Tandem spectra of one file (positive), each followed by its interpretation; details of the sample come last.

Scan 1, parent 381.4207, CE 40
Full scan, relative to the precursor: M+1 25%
strong (>30%): 381.4202 [C25H53N2+ precursor]
medium (5-30%): 130.1592 [C8H20N+]
weak (<5%): 57.0709 [C4H9+] 74.0973 [C4H12N+] 101.1079 [C5H13N2+] 157.1700 [C9H21N2+] 325.3575
Assignment: C25H53N2+; most likely C25H52N2 as [M+H]+. No structure assigned. Likely class: Organonitrogen compounds. Retention time: 119 s.

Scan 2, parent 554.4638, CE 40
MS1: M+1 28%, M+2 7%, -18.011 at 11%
strong (>30%): 57.0709 [C4H9+] 89.0604 133.0861
medium (5-30%): 71.0864 [C5H11+] 73.0656 [C4H9O+] 83.0863 [C6H11+] 85.1019 [C6H13+] 97.1018 [C7H13+] 177.1123 299.2945 [C19H39O2+] 327.2010 343.3198 537.4358
weak (<5%): 69.0707 87.0449 [C4H7O2+] 117.0913 [C6H13O2+] 221.1386 239.1487
Assignment: Tentatively CCCCCCCCCCCCCCCOCCOCCOCCOCCOCCOCCOCCO or a related isomer (C29H60O8, [M+NH4]+). Retention time: 126 s.
Candidates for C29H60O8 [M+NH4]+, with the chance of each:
  CCCCCCCCCCCCCCCOCCOCCOCCOCCOCCOCCOCCO 65%
  something else 35%

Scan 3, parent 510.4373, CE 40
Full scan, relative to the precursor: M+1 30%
strong (>30%): 57.0709 [C4H9+] 89.0605 133.0862
medium (5-30%): 71.0864 [C5H11+] 85.1019 [C6H13+] 104.1076 177.1122 283.1754 [C12H27O7+] 299.2957 493.4092
weak (<5%): 69.0707 [C5H9+] 73.0656 [C4H9O+] 83.0862 97.1019 [C7H13+] 111.1173
Assignment: Tentatively CCCCCCCCCCCCCCCOCCOCCOCCOCCOCCOCCO or a related isomer (C27H56O7, [M+NH4]+). Likely class: Organooxygen compounds. Retention time: 130 s.
Candidates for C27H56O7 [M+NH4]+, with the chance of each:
  CCCCCCCCCCCCCCCOCCOCCOCCOCCOCCOCCO 56%
  something else 44%

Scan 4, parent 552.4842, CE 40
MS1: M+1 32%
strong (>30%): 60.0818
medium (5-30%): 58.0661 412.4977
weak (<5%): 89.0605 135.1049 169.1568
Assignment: By mass alone: 60.0818 C3H10N+, 58.0661 C3H8N+. Formula: undetermined. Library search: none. Retention time: 132 s.

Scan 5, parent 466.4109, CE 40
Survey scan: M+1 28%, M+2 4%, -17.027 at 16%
strong (>30%): 57.0709 [C4H9+] 89.0604 133.0862 239.1490 [C10H23O6+] 449.3827
medium (5-30%): 69.0708 [C5H9+] 71.0864 [C5H11+] 73.0656 [C4H9O+] 83.0862 [C6H11+] 85.1019 [C6H13+] 177.1123 294.3148 299.2940
weak (<5%): 60.0818 97.1018 [C7H13+] 151.0968 [C6H15O4+] 195.1239 239.1713
Assignment: Tentatively CCCCCCCCCCCCCCCOCCOCCOCCOCCOCCO or a related isomer (C25H52O6, [M+NH4]+). Retention time: 134 s.
Candidates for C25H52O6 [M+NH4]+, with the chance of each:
  CCCCCCCCCCCCCCCOCCOCCOCCOCCOCCO 56%
  something else 44%

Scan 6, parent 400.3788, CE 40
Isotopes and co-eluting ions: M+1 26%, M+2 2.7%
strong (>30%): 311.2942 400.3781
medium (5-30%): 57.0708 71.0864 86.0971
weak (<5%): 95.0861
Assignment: C24H50NO3+; most likely C24H50NO3 as [M]+. No structure assigned. Retention time: 139 s.

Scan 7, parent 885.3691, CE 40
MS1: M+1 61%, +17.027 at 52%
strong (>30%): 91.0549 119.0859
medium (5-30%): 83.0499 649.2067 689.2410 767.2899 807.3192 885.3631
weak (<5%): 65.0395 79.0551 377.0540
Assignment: By mass alone: 119.0859 C9H11+, 91.0549 C7H7+, 83.0499 C5H7O+. Formula: undetermined. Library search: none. Retention time: 141 s.

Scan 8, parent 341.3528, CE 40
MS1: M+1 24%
strong (>30%): 341.3528 [C21H45N2O+ precursor]
medium (5-30%): 57.0709 [C4H9+] 71.0864 [C5H11+] 130.1593 [C8H20N+] 158.1905 [C10H24N+] 186.2217 [C12H28N+]
weak (<5%): 58.0661 [C3H8N+] 85.1019 [C6H13+] 226.0237
Assignment: Tentatively 1-dodecyl-3-octylurea, CCCCCCCCCCCCNC(=O)NCCCCCCCC or a related isomer (C21H44N2O, [M+H]+). Likely class: Organic carbonic acids and derivatives. Retention time: 157 s.
Candidates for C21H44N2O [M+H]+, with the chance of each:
  1-dodecyl-3-octylurea, CCCCCCCCCCCCNC(=O)NCCCCCCCC 54%
  something else 46%

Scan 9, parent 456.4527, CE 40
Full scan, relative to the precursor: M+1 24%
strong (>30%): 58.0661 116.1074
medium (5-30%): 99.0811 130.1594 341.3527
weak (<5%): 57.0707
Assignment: By mass alone: 130.1594 C8H20N+, 99.0811 C6H11O+, 58.0661 C3H8N+. Formula candidates: C27H58N3O2+ (100% of fragment height). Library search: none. Retention time: 160 s.

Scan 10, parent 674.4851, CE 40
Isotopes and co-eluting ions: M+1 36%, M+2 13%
strong (>30%): 55.0552 [C4H7+] 83.0863 [C6H11+] 97.1020 [C7H13+] 125.0961 [C8H13O+] 213.1123 [C11H17O4+] 227.1277 383.2059 401.2170 [C20H33O8+] 469.3515 483.3672 639.4453
medium (5-30%): 57.0707 [C4H9+] 67.0550 [C5H7+] 69.0706 [C5H9+] 71.0864 [C5H11+] 79.0551 [C6H7+] 81.0707 [C6H9+] 93.0705 [C7H9+] 95.0861 [C7H11+] 107.0860 [C8H11+] 111.0810 [C7H11O+] 116.1078 121.0651 [C8H9O+] 157.0859 [C8H13O3+] 171.1017 [C9H15O3+] 175.0968 [C8H15O4+] 189.1124 [C9H17O4+] 313.2722
Assignment: Ion formula probably C36H68NO10+. Retention time: 171 s.

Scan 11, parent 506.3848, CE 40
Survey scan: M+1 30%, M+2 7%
strong (>30%): 58.0661 116.1074
medium (5-30%): 99.0810 [C6H11O+]
Assignment: Ion formula probably C30H52NO5+. Retention time: 172 s.

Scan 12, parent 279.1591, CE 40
strong (>30%): 149.0235 [C8H5O3+]
medium (5-30%): 70.0660 121.0287 [C7H5O2+]
weak (<5%): 57.0709 [C4H9+] 58.0661 71.0864 [C5H11+] 150.0915 167.0340 [C8H7O4+] 179.1180
Assignment: C16H23O4+; most likely C16H22O4 as [M+H]+. No structure assigned. The spectrum may be mixed. Retention time: 173 s.
Candidates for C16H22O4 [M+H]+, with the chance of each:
  Octyl hydrogen phthalate, CCCCCCCCOC(=O)c1ccccc1C(=O)O 25%
  Diisobutyl phthalate, CC(C)COC(=O)c1ccccc1C(=O)OCC(C)C 12%
  Dibutyl phthalate, CCCCOC(=O)c1ccccc1C(=O)OCCCC 10%
  2-O-pentyl 1-O-propyl benzene-1,2-dicarboxylate, CCCCCOC(=O)c1ccccc1C(=O)OCCC (in silico) 3%
  something else 50%

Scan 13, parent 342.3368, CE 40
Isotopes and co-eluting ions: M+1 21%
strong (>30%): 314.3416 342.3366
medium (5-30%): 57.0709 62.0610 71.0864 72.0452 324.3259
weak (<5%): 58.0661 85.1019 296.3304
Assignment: C21H44NO2+; most likely C21H43NO2 as [M+H]+. No structure assigned. Retention time: 178 s.

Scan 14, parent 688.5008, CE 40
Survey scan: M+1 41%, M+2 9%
strong (>30%): 55.0552 [C4H7+] 97.1018 [C7H13+] 125.0964 [C8H13O+] 227.1278 397.2218 415.2323 483.3671
medium (5-30%): 57.0709 [C4H9+] 67.0551 [C5H7+] 69.0345 [C4H5O+] 69.0707 [C5H9+] 71.0864 [C5H11+] 79.0550 [C6H7+] 81.0706 [C6H9+] 83.0863 [C6H11+] 93.0706 [C7H9+] 95.0862 [C7H11+] 107.0860 [C8H11+] 109.1017 [C8H13+] 135.0808 153.0914 [C9H13O2+] 171.1017 [C9H15O3+] 189.1123 [C9H17O4+] 653.4626 [C37H65O9+ loss of H2O + NH3]
weak (<5%): 55.0189 [C3H3O+] 83.0499 85.1019 [C6H13+] 245.1382
Assignment: Composition C37H70NO10+; not identified further. Retention time: 184 s.

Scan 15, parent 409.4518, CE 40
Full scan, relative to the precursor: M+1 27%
strong (>30%): 409.4513 [C27H57N2+ precursor]
weak (<5%): 57.0709 [C4H9+] 71.0864 [C5H11+] 186.2217 [C12H28N+] 213.2327 [C13H29N2+] 241.2636
Assignment: C27H57N2+; most likely C27H56N2 as [M+H]+. No structure assigned. Likely class: Organonitrogen compounds. Retention time: 201 s.

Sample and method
Source: Mus musculus
Acquired on: Thermo Q Exactive Plus Orbitrap
Study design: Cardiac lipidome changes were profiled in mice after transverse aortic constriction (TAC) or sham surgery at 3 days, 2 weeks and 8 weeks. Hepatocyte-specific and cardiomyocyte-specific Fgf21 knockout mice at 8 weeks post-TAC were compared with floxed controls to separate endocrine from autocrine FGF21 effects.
Run details: method: positive ion mode, reversed phase C18; time: 8 weeks post-surgery; material: heart; genotype: Fgf21 floxed control (wild type); treatment: sham surgery (control)
Dataset: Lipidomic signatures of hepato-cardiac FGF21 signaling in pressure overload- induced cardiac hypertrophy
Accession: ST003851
